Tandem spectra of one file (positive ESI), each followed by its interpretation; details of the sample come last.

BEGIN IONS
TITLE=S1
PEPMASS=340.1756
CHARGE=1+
60.0812 9 C3H10N+
70.0654 23 C4H8N+
84.0810 6 C5H10N+
85.0284 100 C4H5O2+
105.0699 8 C8H9+
110.0717 8
120.0806 9 C8H10N+
133.0644 24 C9H9O+
161.0596 10 C10H9O2+
340.1763 35 C17H26NO6+ (precursor)
END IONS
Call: Best ion formula, uncertain: C17H26NO6+. Estimated probability 0.57. Elutes at 2.6 min.

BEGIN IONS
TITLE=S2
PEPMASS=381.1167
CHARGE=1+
70.0654 4 C4H8N+
71.0915 2
263.9649 4
265.0691 15 C12H10N4NaO2+
279.0851 11 C13H12N4NaO2+
279.7215 3
307.0790 49 C14H12N4NaO3+ (C3H6O2 lost)
346.9030 3
381.1162 100 C17H18N4NaO5+ (precursor)
END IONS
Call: Likely formula C17H18N4O5 ([M+Na]+, ion C17H18N4NaO5+). This ion alone may not settle the call. Estimated probability 0.71. Elutes at 2.9 min.

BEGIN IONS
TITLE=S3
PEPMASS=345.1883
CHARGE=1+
70.9502 3
85.0725 4
93.0715 3
232.9276 21
250.9382 6
273.1671 57 C12H26NaO5+ (C3H4O2 lost)
345.1896 100 C15H30NaO7+ (precursor)
END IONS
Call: Likely formula C15H30O7 ([M+Na]+, ion C15H30NaO7+). A better scan would help confirm this. Estimated probability 0.86. Elutes at 3.5 min.
Ranked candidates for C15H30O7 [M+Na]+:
- CCCCOCCOCCOCCOCCOCCC(=O)O (39%)
- something else (61%)

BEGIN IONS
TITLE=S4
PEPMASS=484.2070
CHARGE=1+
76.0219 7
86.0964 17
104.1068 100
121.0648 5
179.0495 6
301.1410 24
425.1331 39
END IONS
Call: Losses from the precursor: C3H9N to 425.1331. Formula candidates: C25H30N3O7+, score 0.59. If right, neutral C25H29N3O7, [M+H]+. If C25H30N3O7+: main product ions: 425.1331 C22H21N2O7+, 179.0495 C13H7O+, 121.0648 C8H9O+, 104.1068 C5H14NO+, 86.0964 C5H12N+. Elutes at 3.5 min.

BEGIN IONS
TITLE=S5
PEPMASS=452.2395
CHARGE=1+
86.0965 23 C5H12N+
104.1070 74 C5H14NO+
124.9991 5 C2H6O4P+
184.0731 100 C5H15NO4P+
215.9821 4
362.7098 5
452.2378 21 C20H39NO8P+ (precursor)
END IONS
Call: Likely formula C20H38NO8P ([M+H]+, ion C20H39NO8P+). Estimated probability 0.84. Elutes at 3.6 min.

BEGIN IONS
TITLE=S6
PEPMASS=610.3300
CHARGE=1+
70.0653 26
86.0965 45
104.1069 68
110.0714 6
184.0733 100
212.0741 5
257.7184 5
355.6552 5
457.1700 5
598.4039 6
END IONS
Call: Fragments with one fitting formula: 110.0714 C5H8N3+, 104.1069 C5H14NO+, 86.0965 C5H12N+, 70.0653 C4H8N+. Often a marker: 104.1069 (choline), 70.0653 (proline immonium); isomers are possible. Elutes at 3.6 min.

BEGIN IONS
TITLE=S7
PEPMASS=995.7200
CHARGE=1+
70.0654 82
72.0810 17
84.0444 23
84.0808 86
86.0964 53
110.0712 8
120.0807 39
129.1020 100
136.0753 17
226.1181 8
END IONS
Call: Fragments with one fitting formula: 136.0753 C8H10NO+, 129.1020 C6H13N2O+, 120.0807 C8H10N+, 110.0712 C5H8N3+, 86.0964 C5H12N+, 84.0808 C5H10N+, 84.0444 C4H6NO+, 72.0810 C4H10N+, 70.0654 C4H8N+. Often a marker: 136.0753 (tyrosine immonium), 120.0807 (phenylalanine immonium), 86.0964 (leucine or isoleucine immonium); isomers are possible. Elutes at 3.9 min.

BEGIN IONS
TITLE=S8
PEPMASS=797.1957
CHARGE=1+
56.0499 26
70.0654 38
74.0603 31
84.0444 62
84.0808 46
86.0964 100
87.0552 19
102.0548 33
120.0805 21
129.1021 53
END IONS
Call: Fragments with one fitting formula: 129.1021 C6H13N2O+, 120.0805 C8H10N+, 102.0548 C4H8NO2+, 87.0552 C3H7N2O+, 86.0964 C5H12N+, 84.0808 C5H10N+, 84.0444 C4H6NO+, 74.0603 C3H8NO+, 70.0654 C4H8N+, 56.0499 C3H6N+. Often a marker: 120.0805 (phenylalanine immonium), 86.0964 (leucine or isoleucine immonium), 84.0808 (lysine or pipecolate immonium); isomers are possible. Elutes at 4.2 min.

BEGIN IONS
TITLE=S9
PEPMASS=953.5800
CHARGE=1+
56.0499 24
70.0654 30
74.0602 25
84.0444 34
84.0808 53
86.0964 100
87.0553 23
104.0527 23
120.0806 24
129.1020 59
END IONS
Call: Fragments with one fitting formula: 129.1020 C6H13N2O+, 120.0806 C8H10N+, 87.0553 C3H7N2O+, 86.0964 C5H12N+, 84.0808 C5H10N+, 84.0444 C4H6NO+, 74.0602 C3H8NO+, 70.0654 C4H8N+, 56.0499 C3H6N+. Often a marker: 120.0806 (phenylalanine immonium), 86.0964 (leucine or isoleucine immonium), 84.0808 (lysine or pipecolate immonium); isomers are possible. Elutes at 4.3 min.

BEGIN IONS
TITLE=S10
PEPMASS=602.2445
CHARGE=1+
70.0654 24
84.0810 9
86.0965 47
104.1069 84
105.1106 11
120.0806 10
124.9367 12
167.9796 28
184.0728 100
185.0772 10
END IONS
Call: Fragments with one fitting formula: 120.0806 C8H10N+, 104.1069 C5H14NO+, 86.0965 C5H12N+, 84.0810 C5H10N+, 70.0654 C4H8N+. Often a marker: 104.1069 (choline), 70.0654 (proline immonium); isomers are possible. Elutes at 4.4 min.

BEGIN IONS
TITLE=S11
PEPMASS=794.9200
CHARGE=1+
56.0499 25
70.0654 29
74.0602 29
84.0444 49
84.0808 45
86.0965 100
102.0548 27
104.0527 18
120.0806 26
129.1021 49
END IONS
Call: Fragments with one fitting formula: 129.1021 C6H13N2O+, 120.0806 C8H10N+, 102.0548 C4H8NO2+, 86.0965 C5H12N+, 84.0808 C5H10N+, 84.0444 C4H6NO+, 74.0602 C3H8NO+, 70.0654 C4H8N+, 56.0499 C3H6N+. Often a marker: 120.0806 (phenylalanine immonium), 86.0965 (leucine or isoleucine immonium), 84.0808 (lysine or pipecolate immonium); isomers are possible. Elutes at 4.4 min.

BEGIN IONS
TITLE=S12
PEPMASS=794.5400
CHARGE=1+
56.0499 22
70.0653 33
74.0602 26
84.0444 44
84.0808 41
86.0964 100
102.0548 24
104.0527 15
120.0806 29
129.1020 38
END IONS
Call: Fragments with one fitting formula: 129.1020 C6H13N2O+, 120.0806 C8H10N+, 102.0548 C4H8NO2+, 86.0964 C5H12N+, 84.0808 C5H10N+, 84.0444 C4H6NO+, 74.0602 C3H8NO+, 70.0653 C4H8N+, 56.0499 C3H6N+. Often a marker: 120.0806 (phenylalanine immonium), 86.0964 (leucine or isoleucine immonium), 84.0808 (lysine or pipecolate immonium); isomers are possible. Elutes at 4.5 min.

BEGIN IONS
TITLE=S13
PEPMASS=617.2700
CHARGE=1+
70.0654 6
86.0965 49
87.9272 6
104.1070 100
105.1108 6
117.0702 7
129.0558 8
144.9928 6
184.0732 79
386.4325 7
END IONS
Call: Fragments with one fitting formula: 117.0702 C9H9+, 104.1070 C5H14NO+, 86.0965 C5H12N+, 70.0654 C4H8N+. Often a marker: 104.1070 (choline); isomers are possible. Elutes at 4.5 min.

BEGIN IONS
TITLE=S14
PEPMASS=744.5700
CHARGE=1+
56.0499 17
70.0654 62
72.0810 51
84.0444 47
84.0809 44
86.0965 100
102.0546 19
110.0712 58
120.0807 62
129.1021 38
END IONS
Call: Fragments with one fitting formula: 129.1021 C6H13N2O+, 120.0807 C8H10N+, 110.0712 C5H8N3+, 102.0546 C4H8NO2+, 86.0965 C5H12N+, 84.0809 C5H10N+, 84.0444 C4H6NO+, 72.0810 C4H10N+, 70.0654 C4H8N+, 56.0499 C3H6N+. Often a marker: 120.0807 (phenylalanine immonium), 110.0712 (histidine immonium), 86.0965 (leucine or isoleucine immonium); isomers are possible. Elutes at 4.6 min.

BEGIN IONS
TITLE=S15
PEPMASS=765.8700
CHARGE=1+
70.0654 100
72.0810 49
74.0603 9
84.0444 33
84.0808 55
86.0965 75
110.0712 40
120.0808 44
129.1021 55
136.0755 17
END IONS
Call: Fragments with one fitting formula: 136.0755 C8H10NO+, 129.1021 C6H13N2O+, 120.0808 C8H10N+, 110.0712 C5H8N3+, 86.0965 C5H12N+, 84.0808 C5H10N+, 84.0444 C4H6NO+, 74.0603 C3H8NO+, 72.0810 C4H10N+, 70.0654 C4H8N+. Often a marker: 136.0755 (tyrosine immonium), 120.0808 (phenylalanine immonium), 110.0712 (histidine immonium); isomers are possible. Elutes at 4.6 min.

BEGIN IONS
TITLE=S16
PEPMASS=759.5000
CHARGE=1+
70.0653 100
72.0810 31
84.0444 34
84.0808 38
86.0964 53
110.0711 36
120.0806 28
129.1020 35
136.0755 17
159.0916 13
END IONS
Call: Fragments with one fitting formula: 159.0916 C10H11N2+, 136.0755 C8H10NO+, 129.1020 C6H13N2O+, 120.0806 C8H10N+, 110.0711 C5H8N3+, 86.0964 C5H12N+, 84.0808 C5H10N+, 84.0444 C4H6NO+, 72.0810 C4H10N+, 70.0653 C4H8N+. Often a marker: 136.0755 (tyrosine immonium), 120.0806 (phenylalanine immonium), 110.0711 (histidine immonium); isomers are possible. Formula candidates: C40H67N6O8+, score 0.11; C39H71N2O12+, score 0.09. Elutes at 4.6 min.

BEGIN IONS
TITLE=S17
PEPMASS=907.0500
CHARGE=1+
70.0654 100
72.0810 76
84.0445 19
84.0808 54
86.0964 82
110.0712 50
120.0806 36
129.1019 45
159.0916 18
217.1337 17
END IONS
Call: Fragments with one fitting formula: 159.0916 C10H11N2+, 129.1019 C6H13N2O+, 120.0806 C8H10N+, 110.0712 C5H8N3+, 86.0964 C5H12N+, 84.0808 C5H10N+, 84.0445 C4H6NO+, 72.0810 C4H10N+, 70.0654 C4H8N+. Often a marker: 159.0916 (tryptophan immonium), 120.0806 (phenylalanine immonium), 110.0712 (histidine immonium); isomers are possible. Elutes at 4.6 min.

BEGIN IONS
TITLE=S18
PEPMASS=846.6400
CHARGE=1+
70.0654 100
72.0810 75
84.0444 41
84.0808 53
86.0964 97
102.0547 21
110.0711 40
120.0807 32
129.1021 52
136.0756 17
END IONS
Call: Fragments with one fitting formula: 136.0756 C8H10NO+, 129.1021 C6H13N2O+, 120.0807 C8H10N+, 110.0711 C5H8N3+, 102.0547 C4H8NO2+, 86.0964 C5H12N+, 84.0808 C5H10N+, 84.0444 C4H6NO+, 72.0810 C4H10N+, 70.0654 C4H8N+. Often a marker: 136.0756 (tyrosine immonium), 120.0807 (phenylalanine immonium), 110.0711 (histidine immonium); isomers are possible. Elutes at 4.9 min.

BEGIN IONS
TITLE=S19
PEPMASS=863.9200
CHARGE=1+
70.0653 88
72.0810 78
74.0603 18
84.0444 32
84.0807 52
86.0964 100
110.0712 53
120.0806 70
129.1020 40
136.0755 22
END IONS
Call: Fragments with one fitting formula: 136.0755 C8H10NO+, 129.1020 C6H13N2O+, 120.0806 C8H10N+, 110.0712 C5H8N3+, 86.0964 C5H12N+, 84.0807 C5H10N+, 84.0444 C4H6NO+, 74.0603 C3H8NO+, 72.0810 C4H10N+, 70.0653 C4H8N+. Often a marker: 136.0755 (tyrosine immonium), 120.0806 (phenylalanine immonium), 110.0712 (histidine immonium); isomers are possible. Elutes at 4.9 min.

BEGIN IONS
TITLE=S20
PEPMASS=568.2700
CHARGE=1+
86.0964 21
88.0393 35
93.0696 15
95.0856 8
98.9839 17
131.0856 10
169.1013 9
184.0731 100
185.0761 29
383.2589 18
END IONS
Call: Fragments with one fitting formula: 169.1013 C13H13+, 131.0856 C10H11+, 95.0856 C7H11+, 93.0696 C7H9+, 88.0393 C3H6NO2+, 86.0964 C5H12N+. Elutes at 4.9 min.

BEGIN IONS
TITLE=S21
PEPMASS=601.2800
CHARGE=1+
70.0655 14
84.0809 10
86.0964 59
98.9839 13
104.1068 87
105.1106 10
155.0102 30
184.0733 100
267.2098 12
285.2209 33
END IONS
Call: Fragments with one fitting formula: 104.1068 C5H14NO+, 86.0964 C5H12N+, 84.0809 C5H10N+, 70.0655 C4H8N+. Often a marker: 104.1068 (choline); isomers are possible. Elutes at 5.1 min.

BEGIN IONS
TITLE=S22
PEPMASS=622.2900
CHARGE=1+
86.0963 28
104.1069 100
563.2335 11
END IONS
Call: Fragments with one fitting formula: 104.1069 C5H14NO+, 86.0963 C5H12N+. Often a marker: 104.1069 (choline), 86.0963 (leucine or isoleucine immonium); isomers are possible. Elutes at 5.1 min.

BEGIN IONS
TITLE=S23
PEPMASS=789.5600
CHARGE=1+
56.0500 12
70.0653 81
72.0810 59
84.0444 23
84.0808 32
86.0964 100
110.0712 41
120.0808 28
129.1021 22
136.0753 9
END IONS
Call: Fragments with one fitting formula: 136.0753 C8H10NO+, 129.1021 C6H13N2O+, 120.0808 C8H10N+, 110.0712 C5H8N3+, 86.0964 C5H12N+, 84.0808 C5H10N+, 84.0444 C4H6NO+, 72.0810 C4H10N+, 70.0653 C4H8N+, 56.0500 C3H6N+. Often a marker: 120.0808 (phenylalanine immonium), 110.0712 (histidine immonium), 86.0964 (leucine or isoleucine immonium); isomers are possible. Elutes at 5.3 min.

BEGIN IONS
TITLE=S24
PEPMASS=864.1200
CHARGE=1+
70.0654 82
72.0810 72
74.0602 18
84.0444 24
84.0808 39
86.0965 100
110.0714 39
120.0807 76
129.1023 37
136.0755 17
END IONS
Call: Fragments with one fitting formula: 136.0755 C8H10NO+, 129.1023 C6H13N2O+, 120.0807 C8H10N+, 110.0714 C5H8N3+, 86.0965 C5H12N+, 84.0808 C5H10N+, 84.0444 C4H6NO+, 74.0602 C3H8NO+, 72.0810 C4H10N+, 70.0654 C4H8N+. Often a marker: 136.0755 (tyrosine immonium), 120.0807 (phenylalanine immonium), 110.0714 (histidine immonium); isomers are possible. Elutes at 5.3 min.

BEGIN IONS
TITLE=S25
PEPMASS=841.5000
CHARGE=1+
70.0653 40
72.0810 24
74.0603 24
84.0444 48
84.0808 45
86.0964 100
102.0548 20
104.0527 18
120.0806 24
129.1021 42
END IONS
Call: Fragments with one fitting formula: 129.1021 C6H13N2O+, 120.0806 C8H10N+, 102.0548 C4H8NO2+, 86.0964 C5H12N+, 84.0808 C5H10N+, 84.0444 C4H6NO+, 74.0603 C3H8NO+, 72.0810 C4H10N+, 70.0653 C4H8N+. Often a marker: 120.0806 (phenylalanine immonium), 86.0964 (leucine or isoleucine immonium), 84.0808 (lysine or pipecolate immonium); isomers are possible. Elutes at 5.4 min.

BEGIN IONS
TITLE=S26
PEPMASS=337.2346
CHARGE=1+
151.9004 7
161.1325 9 C12H17+
199.8263 6
227.1800 11 C17H23+
245.1897 10 C17H25O+ (CH9NaO3 lost)
337.2346 100 C18H34NaO4+ (precursor)
END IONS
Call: Best ion formula, uncertain: C18H34NaO4+. Estimated probability 0.51. Elutes at 5.4 min.
Ranked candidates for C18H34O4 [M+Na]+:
- Dibutyl sebacate, CCCCOC(=O)CCCCCCCCC(=O)OCCCC (32%)
- 9-(7-methyloctoxy)-9-oxononanoic acid, CC(C)CCCCCCOC(=O)CCCCCCCC(=O)O (3%)
- something else (65%)

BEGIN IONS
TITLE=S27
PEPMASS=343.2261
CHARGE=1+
79.0544 8 C6H7+
91.0543 8 C7H7+
105.0698 10 C8H9+
107.0858 8 C8H11+
131.0855 10 C10H11+
143.0854 9 C11H11+
145.1016 8 C11H13+
227.1795 9 C17H23+
325.2144 40
343.2253 100 C22H31O3+ (precursor)
END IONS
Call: Composition C22H31O3+; not identified further. Estimated probability 1.00. Elutes at 5.5 min.
Ranked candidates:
- Iloprost, CC#CCC(C)C(O)C=CC1C(O)CC2CC(=CCCCC(=O)O)CC21 as [M+H-H2O]+ (30%)
- CC12CCC3C(CC(O)C45CC4CCC35C)C1CCC21C=CC(=O)O1 as [M+H]+ (7%)
- something else (63%)

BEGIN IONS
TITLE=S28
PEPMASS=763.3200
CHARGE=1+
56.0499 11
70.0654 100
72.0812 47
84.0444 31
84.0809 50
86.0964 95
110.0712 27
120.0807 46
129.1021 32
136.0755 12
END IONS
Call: Fragments with one fitting formula: 136.0755 C8H10NO+, 129.1021 C6H13N2O+, 120.0807 C8H10N+, 110.0712 C5H8N3+, 86.0964 C5H12N+, 84.0809 C5H10N+, 84.0444 C4H6NO+, 72.0812 C4H10N+, 70.0654 C4H8N+, 56.0499 C3H6N+. Often a marker: 120.0807 (phenylalanine immonium), 110.0712 (histidine immonium), 84.0809 (lysine or pipecolate immonium); isomers are possible. Elutes at 5.5 min.

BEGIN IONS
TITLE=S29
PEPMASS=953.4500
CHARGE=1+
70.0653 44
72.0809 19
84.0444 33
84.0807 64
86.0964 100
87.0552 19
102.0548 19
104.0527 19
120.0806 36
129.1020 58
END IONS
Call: Fragments with one fitting formula: 129.1020 C6H13N2O+, 120.0806 C8H10N+, 102.0548 C4H8NO2+, 87.0552 C3H7N2O+, 86.0964 C5H12N+, 84.0807 C5H10N+, 84.0444 C4H6NO+, 72.0809 C4H10N+, 70.0653 C4H8N+. Often a marker: 120.0806 (phenylalanine immonium), 86.0964 (leucine or isoleucine immonium), 84.0807 (lysine or pipecolate immonium); isomers are possible. Elutes at 5.5 min.

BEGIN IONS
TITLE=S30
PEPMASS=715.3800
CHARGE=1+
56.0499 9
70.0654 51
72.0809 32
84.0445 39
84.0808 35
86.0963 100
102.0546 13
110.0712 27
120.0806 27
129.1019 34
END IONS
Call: Fragments with one fitting formula: 129.1019 C6H13N2O+, 120.0806 C8H10N+, 110.0712 C5H8N3+, 102.0546 C4H8NO2+, 86.0963 C5H12N+, 84.0808 C5H10N+, 84.0445 C4H6NO+, 72.0809 C4H10N+, 70.0654 C4H8N+, 56.0499 C3H6N+. Often a marker: 120.0806 (phenylalanine immonium), 110.0712 (histidine immonium), 86.0963 (leucine or isoleucine immonium); isomers are possible. Elutes at 5.7 min.

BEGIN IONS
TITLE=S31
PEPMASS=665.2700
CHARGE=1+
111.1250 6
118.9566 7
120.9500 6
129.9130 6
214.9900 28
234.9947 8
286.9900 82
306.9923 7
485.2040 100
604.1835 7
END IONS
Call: Formula candidates: C30H46N2NaO11S+, score 0.22. Elutes at 5.9 min.

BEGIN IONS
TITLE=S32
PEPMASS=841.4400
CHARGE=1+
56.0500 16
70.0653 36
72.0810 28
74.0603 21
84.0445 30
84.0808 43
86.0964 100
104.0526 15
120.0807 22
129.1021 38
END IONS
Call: Fragments with one fitting formula: 129.1021 C6H13N2O+, 120.0807 C8H10N+, 86.0964 C5H12N+, 84.0808 C5H10N+, 84.0445 C4H6NO+, 74.0603 C3H8NO+, 72.0810 C4H10N+, 70.0653 C4H8N+, 56.0500 C3H6N+. Often a marker: 120.0807 (phenylalanine immonium), 84.0808 (lysine or pipecolate immonium), 84.0445 (glutamate or glutamine fragment); isomers are possible. Elutes at 6.0 min.

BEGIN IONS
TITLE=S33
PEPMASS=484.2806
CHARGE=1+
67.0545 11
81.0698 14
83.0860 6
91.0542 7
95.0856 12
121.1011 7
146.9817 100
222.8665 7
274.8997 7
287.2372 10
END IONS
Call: Fragments with one fitting formula: 121.1011 C9H13+, 95.0856 C7H11+, 91.0542 C7H7+, 83.0860 C6H11+, 81.0698 C6H9+, 67.0545 C5H7+. Elutes at 6.0 min.

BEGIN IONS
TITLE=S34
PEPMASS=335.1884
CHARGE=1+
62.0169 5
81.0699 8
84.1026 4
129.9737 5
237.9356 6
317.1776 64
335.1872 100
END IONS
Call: Losses from the precursor: H2O to 317.1776. Fragments with one fitting formula: 81.0699 C6H9+. Elutes at 6.4 min.

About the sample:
Source: Mus musculus
Acquired on: Q Exactive
Preparation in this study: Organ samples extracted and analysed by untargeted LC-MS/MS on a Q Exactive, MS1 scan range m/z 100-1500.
Run details: sex: female; material: liver
Data set: ABX 3D Mouse Plates 22-28
Keywords: 3DMouse
Accession: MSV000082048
